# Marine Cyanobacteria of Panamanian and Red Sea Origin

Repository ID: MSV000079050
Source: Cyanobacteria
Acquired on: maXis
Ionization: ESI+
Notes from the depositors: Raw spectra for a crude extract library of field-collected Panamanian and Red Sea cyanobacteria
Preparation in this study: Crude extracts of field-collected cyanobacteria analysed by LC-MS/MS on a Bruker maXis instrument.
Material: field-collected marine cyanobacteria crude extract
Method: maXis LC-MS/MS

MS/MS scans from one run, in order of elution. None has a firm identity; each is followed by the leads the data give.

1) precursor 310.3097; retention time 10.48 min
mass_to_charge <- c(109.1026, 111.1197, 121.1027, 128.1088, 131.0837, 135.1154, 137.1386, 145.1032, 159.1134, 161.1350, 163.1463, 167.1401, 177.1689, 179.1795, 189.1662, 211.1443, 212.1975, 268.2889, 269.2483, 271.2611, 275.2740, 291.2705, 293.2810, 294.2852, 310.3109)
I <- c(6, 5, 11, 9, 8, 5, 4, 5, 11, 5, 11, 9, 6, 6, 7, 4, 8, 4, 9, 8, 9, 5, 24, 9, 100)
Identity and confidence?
Tentative composition C20H40NO+.

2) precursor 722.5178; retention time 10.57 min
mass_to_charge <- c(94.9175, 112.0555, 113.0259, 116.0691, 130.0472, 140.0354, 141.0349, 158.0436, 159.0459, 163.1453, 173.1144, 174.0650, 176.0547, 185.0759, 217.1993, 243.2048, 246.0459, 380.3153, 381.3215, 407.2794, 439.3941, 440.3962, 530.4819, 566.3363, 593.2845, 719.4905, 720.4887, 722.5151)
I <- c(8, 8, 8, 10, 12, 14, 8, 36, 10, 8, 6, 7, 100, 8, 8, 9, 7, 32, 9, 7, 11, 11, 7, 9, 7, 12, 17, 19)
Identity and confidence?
Tentative composition C41H72NO9+.
Peak assignments: 116.0691 C5H10NO2+; 140.0354 C6H6NO3+; 158.0436 C6H8NO4+; 176.0547 C6H10NO5+; 380.3153 C23H42NO3+; 407.2794 C24H39O5+; 439.3941 C31H51O+; 530.4819 C31H64NO5+; 566.3363 C30H48NO9+; 722.5151 precursor

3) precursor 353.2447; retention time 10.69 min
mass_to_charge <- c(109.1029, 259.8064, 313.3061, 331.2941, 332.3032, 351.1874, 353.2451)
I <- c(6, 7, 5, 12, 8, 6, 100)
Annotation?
Ion formula C22H34NaO2+; adduct and structure open. Another ion of the same compound would help confirm this.

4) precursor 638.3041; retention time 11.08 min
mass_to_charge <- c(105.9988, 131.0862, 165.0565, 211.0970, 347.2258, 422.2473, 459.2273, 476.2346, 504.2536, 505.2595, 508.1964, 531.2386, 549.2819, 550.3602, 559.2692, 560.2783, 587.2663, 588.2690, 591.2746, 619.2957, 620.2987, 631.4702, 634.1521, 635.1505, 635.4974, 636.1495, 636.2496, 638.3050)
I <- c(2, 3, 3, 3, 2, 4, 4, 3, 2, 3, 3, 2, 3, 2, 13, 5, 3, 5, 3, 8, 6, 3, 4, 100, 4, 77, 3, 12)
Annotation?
Tentative composition C37H41N4O6+. The selected precursor is its M+1 isotope peak.

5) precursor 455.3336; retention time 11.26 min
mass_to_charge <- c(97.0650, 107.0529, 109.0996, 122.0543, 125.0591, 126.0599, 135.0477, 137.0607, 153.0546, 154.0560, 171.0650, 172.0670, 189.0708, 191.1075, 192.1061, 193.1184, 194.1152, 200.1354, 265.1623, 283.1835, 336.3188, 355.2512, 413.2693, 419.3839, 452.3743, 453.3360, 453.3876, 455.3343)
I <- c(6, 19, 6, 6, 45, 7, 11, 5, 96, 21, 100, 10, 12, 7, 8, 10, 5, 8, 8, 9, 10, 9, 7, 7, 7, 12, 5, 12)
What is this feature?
Tentative composition C26H47O6+. Another ion of the same compound would help confirm this.
Peak assignments: 97.0650 C6H9O+; 109.0996 C8H13+; 125.0591 C7H9O2+; 137.0607 C8H9O2+; 153.0546 C8H9O3+; 171.0650 C8H11O4+; 191.1075 C12H15O2+; 265.1623 C12H25O6+; 355.2512 C20H35O5+; 455.3343 precursor

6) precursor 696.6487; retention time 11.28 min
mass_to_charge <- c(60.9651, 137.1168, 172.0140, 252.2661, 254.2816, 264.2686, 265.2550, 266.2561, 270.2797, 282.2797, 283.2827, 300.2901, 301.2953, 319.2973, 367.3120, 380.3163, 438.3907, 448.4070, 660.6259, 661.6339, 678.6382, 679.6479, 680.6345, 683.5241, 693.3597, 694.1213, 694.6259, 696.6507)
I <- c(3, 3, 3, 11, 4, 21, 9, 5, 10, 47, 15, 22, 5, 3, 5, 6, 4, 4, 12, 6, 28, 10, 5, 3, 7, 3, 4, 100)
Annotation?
C43H86NO5+; most likely C43H85NO5 as [M+H]+. No structure assigned.
Peak assignments: 252.2661 C17H34N+; 254.2816 C17H36N+; 264.2686 C18H34N+; 265.2550 C18H33O+; 270.2797 C17H36NO+; 282.2797 C18H36NO+; 300.2901 C18H38NO2+; 319.2973 C22H39O+; 380.3163 C23H42NO3+; 438.3907 C27H52NO3+; 660.6259 C43H82NO3+ loss of 2 H2O; 678.6382 C43H84NO4+ loss of H2O; 696.6507 precursor

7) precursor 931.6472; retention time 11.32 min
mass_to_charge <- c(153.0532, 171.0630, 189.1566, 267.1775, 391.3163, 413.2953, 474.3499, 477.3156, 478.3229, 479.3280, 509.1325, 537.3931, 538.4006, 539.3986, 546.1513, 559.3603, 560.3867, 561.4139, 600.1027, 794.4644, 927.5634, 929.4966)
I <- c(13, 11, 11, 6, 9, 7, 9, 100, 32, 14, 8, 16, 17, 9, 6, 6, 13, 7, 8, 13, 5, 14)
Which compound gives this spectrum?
C52H92NaO12+; most likely C26H46O6 as [2M+Na]+. No structure assigned. Another ion of the same compound would help confirm this.
Peak assignments: 171.0630 C6H12NaO4+; 537.3931 C33H54NaO4+; 539.3986 C31H55O7+

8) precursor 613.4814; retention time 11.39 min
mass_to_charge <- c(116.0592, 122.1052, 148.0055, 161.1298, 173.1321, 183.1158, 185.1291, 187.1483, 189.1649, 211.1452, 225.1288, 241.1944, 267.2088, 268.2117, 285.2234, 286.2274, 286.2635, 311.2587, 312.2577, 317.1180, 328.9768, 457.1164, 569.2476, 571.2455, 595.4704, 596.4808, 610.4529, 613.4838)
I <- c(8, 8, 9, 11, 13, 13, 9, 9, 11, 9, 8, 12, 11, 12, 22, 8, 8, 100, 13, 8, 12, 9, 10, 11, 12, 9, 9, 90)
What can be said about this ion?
Tentative composition C39H65O5+.
Peak assignments: 173.1321 C13H17+; 183.1158 C14H15+; 187.1483 C14H19+; 189.1649 C14H21+; 225.1288 C16H17O+; 241.1944 C18H25+; 267.2088 C20H27+; 285.2234 C20H29O+; 311.2587 C19H35O3+; 595.4704 C39H63O4+ loss of H2O; 613.4838 precursor

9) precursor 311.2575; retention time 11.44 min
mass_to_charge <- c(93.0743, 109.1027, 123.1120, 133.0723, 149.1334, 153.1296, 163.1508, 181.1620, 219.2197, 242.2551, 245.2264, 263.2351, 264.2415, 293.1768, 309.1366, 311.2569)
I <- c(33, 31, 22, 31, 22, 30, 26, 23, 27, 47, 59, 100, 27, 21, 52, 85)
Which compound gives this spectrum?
Tentative composition C19H35O3+. May be an in-source fragment. Much of the strong signal is not assigned to this ion.

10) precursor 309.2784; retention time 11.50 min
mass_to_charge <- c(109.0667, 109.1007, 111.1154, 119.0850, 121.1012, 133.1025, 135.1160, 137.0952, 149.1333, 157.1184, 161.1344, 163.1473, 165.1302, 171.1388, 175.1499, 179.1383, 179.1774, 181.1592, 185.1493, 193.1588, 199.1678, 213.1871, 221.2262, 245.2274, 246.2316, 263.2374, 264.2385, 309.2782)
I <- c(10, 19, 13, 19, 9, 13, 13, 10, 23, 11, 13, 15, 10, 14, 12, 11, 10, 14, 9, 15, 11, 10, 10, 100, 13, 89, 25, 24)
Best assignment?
C20H37O2+; most likely C20H36O2 as [M+H]+. No structure assigned. Class: Fatty Acyls.
Peak assignments: 109.0667 C7H9O+; 109.1007 C8H13+; 111.1154 C8H15+; 119.0850 C9H11+; 121.1012 C9H13+; 133.1025 C10H13+; 135.1160 C10H15+; 137.0952 C9H13O+; 149.1333 C11H17+; 161.1344 C12H17+; 163.1473 C12H19+; 171.1388 C10H19O2+; 179.1774 C13H23+; 181.1592 C12H21O+; 193.1588 C13H21O+; 199.1678 C12H23O2+; 213.1871 C13H25O2+ loss of C7H12; 221.2262 C16H29+ loss of C4H8O2; 245.2274 C18H29+ loss of C2H8O2; 263.2374 C18H31O+ loss of C2H6O; 309.2782 precursor

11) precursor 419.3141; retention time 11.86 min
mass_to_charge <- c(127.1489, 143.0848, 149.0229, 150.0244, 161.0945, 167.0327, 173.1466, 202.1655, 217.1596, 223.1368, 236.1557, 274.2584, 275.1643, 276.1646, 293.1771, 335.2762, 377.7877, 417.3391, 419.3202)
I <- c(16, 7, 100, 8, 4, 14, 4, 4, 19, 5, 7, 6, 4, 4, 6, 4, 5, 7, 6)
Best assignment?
Tentative composition C26H43O4+.
Peak assignments: 127.1489 C9H19+; 143.0848 C11H11+; 149.0229 C8H5O3+; 167.0327 C8H7O4+; 217.1596 C15H21O+; 293.1771 C17H25O4+; 419.3202 precursor
Possible structures for C26H42O4 [M+H]+ (probability): Diisononyl phthalate, CC(C)CCCCCCOC(=O)c1ccccc1C(=O)OCCCCCCC(C)C (0.09); Bis(3,5,5-trimethylhexyl) phthalate, CC(CCOC(=O)c1ccccc1C(=O)OCCC(C)CC(C)(C)C)CC(C)(C)C (0.04); Dinonyl phthalate, CCCCCCCCCOC(=O)c1ccccc1C(=O)OCCCCCCCCC (0.04); something else (0.83)

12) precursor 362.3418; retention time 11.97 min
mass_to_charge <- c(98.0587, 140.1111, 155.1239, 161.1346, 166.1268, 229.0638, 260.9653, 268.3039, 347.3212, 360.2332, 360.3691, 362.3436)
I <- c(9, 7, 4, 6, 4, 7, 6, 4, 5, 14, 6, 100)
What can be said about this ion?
Tentative composition C22H45NNaO+. Another ion of the same compound would help confirm this.

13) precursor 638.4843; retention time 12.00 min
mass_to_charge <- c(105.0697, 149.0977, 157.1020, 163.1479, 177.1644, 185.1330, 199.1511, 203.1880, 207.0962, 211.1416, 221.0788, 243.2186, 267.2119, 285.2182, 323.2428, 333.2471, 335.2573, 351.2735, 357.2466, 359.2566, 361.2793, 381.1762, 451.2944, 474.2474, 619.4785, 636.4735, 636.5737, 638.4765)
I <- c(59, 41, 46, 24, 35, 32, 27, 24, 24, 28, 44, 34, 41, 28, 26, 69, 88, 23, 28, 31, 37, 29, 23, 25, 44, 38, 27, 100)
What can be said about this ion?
Tentative composition C41H65O5+.

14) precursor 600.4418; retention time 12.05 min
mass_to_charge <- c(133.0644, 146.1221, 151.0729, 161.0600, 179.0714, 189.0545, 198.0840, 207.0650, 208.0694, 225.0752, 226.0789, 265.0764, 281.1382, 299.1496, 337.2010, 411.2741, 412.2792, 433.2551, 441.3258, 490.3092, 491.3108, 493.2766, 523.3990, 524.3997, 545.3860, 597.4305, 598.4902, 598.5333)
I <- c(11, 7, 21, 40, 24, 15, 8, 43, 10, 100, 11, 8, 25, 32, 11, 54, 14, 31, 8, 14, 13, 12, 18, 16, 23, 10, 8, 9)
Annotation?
Tentative composition C33H62NO8+. Another ion of the same compound would help confirm this.
Peak assignments: 133.0644 C9H9O+; 161.0600 C10H9O2+; 179.0714 C10H11O3+; 189.0545 C11H9O3+; 207.0650 C11H11O4+; 225.0752 C11H13O5+; 281.1382 C15H21O5+; 299.1496 C15H23O6+; 411.2741 C23H39O6+; 441.3258 C25H45O6+; 523.3990 C31H55O6+ loss of C2H7NO2; 524.3997 C30H54NO6+ loss of C3H8O2

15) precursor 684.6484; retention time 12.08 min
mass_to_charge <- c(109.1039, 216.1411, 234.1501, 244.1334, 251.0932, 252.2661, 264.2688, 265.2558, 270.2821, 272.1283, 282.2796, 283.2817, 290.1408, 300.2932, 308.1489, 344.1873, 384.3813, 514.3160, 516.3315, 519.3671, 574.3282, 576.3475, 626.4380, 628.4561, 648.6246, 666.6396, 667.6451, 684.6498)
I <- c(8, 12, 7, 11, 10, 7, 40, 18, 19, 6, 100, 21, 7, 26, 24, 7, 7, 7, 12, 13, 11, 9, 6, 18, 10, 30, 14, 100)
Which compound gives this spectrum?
Tentatively the lipid Cer 42:0;O4 (C42H85NO5, [M+H]+).
Peak assignments: 252.2661 C17H34N+; 264.2688 C18H34N+; 265.2558 C18H33O+; 270.2821 C17H36NO+; 282.2796 C18H36NO+; 300.2932 C18H38NO2+; 384.3813 C24H50NO2+; 648.6246 C42H82NO3+ loss of 2 H2O; 666.6396 C42H84NO4+ loss of H2O; 684.6498 precursor

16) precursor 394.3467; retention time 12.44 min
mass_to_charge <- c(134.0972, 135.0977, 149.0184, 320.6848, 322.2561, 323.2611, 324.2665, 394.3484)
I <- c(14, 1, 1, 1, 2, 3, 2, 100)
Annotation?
Likely DODPA, CC(C)(C)CC(C)(C)c1ccc(Nc2ccc(C(C)(C)CC(C)(C)C)cc2)cc1 (C28H43N, [M+H]+).
Peak assignments: 134.0972 C9H12N+; 322.2561 C23H32N+ (*C(C)(C)c1ccc(Nc2ccc(C(C)(C)CC(C)(C)C)cc2)cc1); 324.2665 C23H34N+ (*C(C)(C)c1ccc(Nc2ccc(C(C)(C)CC(C)(C)C)cc2)cc1); 394.3484 precursor
Possible structures for C28H43N [M+H]+ (probability): DODPA, CC(C)(C)CC(C)(C)c1ccc(Nc2ccc(C(C)(C)CC(C)(C)C)cc2)cc1 (0.70); CCCCCC(C)(C)c1ccc(Nc2ccc(C(C)(C)CCCCC)cc2)cc1 (0.12); CCC(C)(C)C(C)(C)c1ccc(Nc2ccc(C(C)(C)C(C)(C)CC)cc2)cc1 (0.04); something else (0.14)

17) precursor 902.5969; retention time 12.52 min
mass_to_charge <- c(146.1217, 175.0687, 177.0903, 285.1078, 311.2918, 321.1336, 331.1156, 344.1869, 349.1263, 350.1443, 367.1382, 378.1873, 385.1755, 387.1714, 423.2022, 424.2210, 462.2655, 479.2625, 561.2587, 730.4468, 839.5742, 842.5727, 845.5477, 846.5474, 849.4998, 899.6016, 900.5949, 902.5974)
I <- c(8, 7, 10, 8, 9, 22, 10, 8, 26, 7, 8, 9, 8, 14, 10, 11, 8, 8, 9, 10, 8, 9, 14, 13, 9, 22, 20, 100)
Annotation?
Tentative composition C56H77N4O6+. The selected precursor is its M+1 isotope peak.

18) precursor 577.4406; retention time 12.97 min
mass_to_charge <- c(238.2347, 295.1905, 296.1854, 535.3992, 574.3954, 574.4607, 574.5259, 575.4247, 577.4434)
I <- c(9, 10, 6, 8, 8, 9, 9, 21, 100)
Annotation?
Tentative composition C35H61O6+. A better scan would help confirm this.

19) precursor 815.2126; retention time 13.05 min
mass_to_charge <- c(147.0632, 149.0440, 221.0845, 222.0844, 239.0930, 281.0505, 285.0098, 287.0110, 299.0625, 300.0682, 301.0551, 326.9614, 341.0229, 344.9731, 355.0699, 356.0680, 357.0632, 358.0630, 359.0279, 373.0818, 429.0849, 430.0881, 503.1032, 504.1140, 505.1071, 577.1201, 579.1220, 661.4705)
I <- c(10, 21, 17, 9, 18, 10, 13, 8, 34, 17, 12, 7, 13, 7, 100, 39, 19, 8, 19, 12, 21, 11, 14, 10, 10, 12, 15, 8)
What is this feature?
Likely siloxane background ion.

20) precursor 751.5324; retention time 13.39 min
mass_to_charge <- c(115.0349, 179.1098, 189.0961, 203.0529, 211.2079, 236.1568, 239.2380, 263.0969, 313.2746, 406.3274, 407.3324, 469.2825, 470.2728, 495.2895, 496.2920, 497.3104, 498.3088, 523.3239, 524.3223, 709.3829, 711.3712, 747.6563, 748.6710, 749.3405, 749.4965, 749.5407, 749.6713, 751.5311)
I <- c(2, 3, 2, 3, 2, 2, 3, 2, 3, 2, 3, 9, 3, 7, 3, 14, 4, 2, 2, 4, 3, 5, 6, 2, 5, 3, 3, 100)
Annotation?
Tentative composition C41H77NaO8P+. Another ion of the same compound would help confirm this.
